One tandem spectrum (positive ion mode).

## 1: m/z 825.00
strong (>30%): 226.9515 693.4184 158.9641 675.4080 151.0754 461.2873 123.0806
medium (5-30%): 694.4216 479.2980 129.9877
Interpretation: Fragments with one fitting formula: 123.0806 C8H11O+. Formula: undetermined. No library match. Elutes at 699 s.

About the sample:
Instrument: Q Exactive HF
Preparation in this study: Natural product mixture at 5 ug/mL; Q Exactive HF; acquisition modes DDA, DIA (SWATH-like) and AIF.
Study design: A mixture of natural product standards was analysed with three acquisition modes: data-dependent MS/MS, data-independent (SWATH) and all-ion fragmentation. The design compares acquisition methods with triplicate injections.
Dose: 5 ug/mL
Run type: standard
Method: all-ion fragmentation (AIF), Q Exactive HF
Material: mixture of natural product standards
Study: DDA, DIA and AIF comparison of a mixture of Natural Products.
Keywords: DDA MS/MS, DIA, AIF, Natural Products
